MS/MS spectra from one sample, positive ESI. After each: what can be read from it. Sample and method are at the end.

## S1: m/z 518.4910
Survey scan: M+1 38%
0-15%	55.055 56.050 67.055 [C5H7+] 69.071 [C5H9+] 79.055 [C6H7+] 81.071 [C6H9+] 83.086 93.070 [C7H9+] 95.086 [C7H11+] 96.081 [C6H10N+] 107.086 250.253 [C17H32N+] 263.256 280.263 [C18H34NO+]
15-50%	82.066 [C5H8N+]
50-100%	262.253 [C18H32N+]
What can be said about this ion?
Tentatively the lipid Cer 34:2;O2 (C34H65NO3, [M+H-H2O]+). Retention time: 362 s. Energy setting: 45.

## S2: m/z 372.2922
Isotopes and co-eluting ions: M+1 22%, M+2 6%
0-15%	84.082 [C5H10N+] 85.102 [C6H13+] 111.117 [C8H15+] 116.053 [C5H10NS+] 283.245 [C18H35S+ loss of C3H7NO2]
15-50%	55.055 57.071 67.055 [C5H7+] 69.071 [C5H9+] 71.086 [C5H11+] 76.022 [C2H6NS+] 81.071 [C6H9+] 87.027 [C4H7S+] 88.076 [C4H10NO+] 97.102 [C7H13+] 101.043 [C5H9S+] 109.102 [C8H13+] 326.288 [C20H40NS+ loss of CH2O2] 372.293 [C21H42NO2S+ precursor]
50-100%	83.086 [C6H11+] 95.086 [C7H11+] 268.300 [C18H38N+]
Best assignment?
Best ion formula, uncertain: C21H42NO2S+. This spectrum alone may not be enough to confirm it. Retention time: 145 s. Energy setting: 35.
Chance of each structure for C21H41NO2S [M+H]+: CCCCCCCCCCCCCCCCCC1NC(C(=O)O)CS1 (in silico) (0.13); not listed (0.87)

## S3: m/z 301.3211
0-15%	71.086 [C5H11+] 85.102 [C6H13+] 240.269 [C16H34N+ loss of C2H7NO] 258.280 [C16H36NO+ loss of C2H5N] 284.263
15-50%	57.071 70.066 [C4H8N+] 102.092 [C5H12NO+]
50-100%	88.076 [C4H10NO+] 106.087 284.295 [C18H38NO+ loss of NH3]
Which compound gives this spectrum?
Likely formula C18H40N2O ([M+H]+, ion C18H41N2O+). Class: Organonitrogen compounds. Retention time: 43 s. Energy setting: 35.

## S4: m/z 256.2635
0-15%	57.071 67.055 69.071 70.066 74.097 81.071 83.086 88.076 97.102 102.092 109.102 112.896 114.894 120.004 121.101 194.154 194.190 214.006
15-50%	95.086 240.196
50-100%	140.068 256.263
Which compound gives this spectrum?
Best ion formula, uncertain: C16H34NO+. May be an in-source fragment. Some main peaks are unassigned, so the spectrum may be mixed. Retention time: 35 s. Energy setting: 35.

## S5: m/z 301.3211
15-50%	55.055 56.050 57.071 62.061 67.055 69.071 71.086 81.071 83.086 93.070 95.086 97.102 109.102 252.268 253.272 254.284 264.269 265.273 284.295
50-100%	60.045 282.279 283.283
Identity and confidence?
Neutral losses: NH3 to 284.295. Fragments with one fitting formula: 97.102 C7H13+, 95.086 C7H11+, 93.070 C7H9+. Retention time: 98 s. Energy setting: 35.

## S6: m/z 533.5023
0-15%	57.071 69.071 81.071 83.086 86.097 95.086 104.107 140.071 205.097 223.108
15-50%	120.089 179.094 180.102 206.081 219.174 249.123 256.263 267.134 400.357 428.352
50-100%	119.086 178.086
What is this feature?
Formula candidates: C34H65N2O2+, score 0.11. Fragments with one fitting formula: 140.071 C7H10NO2+, 119.086 C9H11+, 104.107 C5H14NO+, 95.086 C7H11+, 86.097 C5H12N+. Retention time: 78 s. Energy setting: 45.

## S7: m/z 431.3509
0-15%	85.102 [C6H13+] 105.070 [C8H9+] 116.053 151.076 [C9H11O2+]
15-50%	57.071 69.034 [C4H5O+] 69.071 71.086 [C5H11+] 81.071 [C6H9+] 83.086 [C6H11+] 95.086 [C7H11+] 107.086 [C8H11+] 109.102 [C8H13+] 133.086 135.081 [C9H11O+] 167.070 [C9H11O3+] 184.073 415.147 416.154
50-100%	89.060 119.086 [C9H11+] 165.091 [C10H13O2+]
Annotation?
Likely formula C28H46O3 ([M+H]+, ion C28H47O3+). Retention time: 193 s. Energy setting: 35.

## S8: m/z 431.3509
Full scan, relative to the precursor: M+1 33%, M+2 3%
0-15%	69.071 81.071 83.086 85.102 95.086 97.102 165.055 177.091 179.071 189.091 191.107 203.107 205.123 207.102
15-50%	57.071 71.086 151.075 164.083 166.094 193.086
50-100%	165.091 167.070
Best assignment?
Formula candidates: C28H47O3+, score 0.64. If C28H47O3+: fragment formulas: 207.102 C12H15O3+, 205.123 C13H17O2+, 203.107 C13H15O2+, 193.086 C11H13O3+, 191.107 C12H15O2+, 189.091 C12H13O2+, 179.071 C10H11O3+, 177.091 C11H13O2+, 167.070 C9H11O3+, 165.091 C10H13O2+, 165.055 C9H9O3+, 151.075 C9H11O2+, 97.102 C7H13+, 95.086 C7H11+, 85.102 C6H13+, 83.086 C6H11+, 81.071 C6H9+, 71.086 C5H11+, 69.071 C5H9+. Retention time: 248 s. Energy setting: 35.

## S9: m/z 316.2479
0-15%	88.076 [C4H10NO+] 102.092 [C5H12NO+] 257.266
50-100%	256.263
What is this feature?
Best ion formula, uncertain: C17H34NO4+. Retention time: 86 s. Energy setting: 35.

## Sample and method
Species: Homo sapiens
MS platform: Thermo LTQ XL
This injection: material: lung tissue; chromatography: Reversed phase; ACQUITY UPLC BEH C18 (50 x 2.1mm,1.7um)
Data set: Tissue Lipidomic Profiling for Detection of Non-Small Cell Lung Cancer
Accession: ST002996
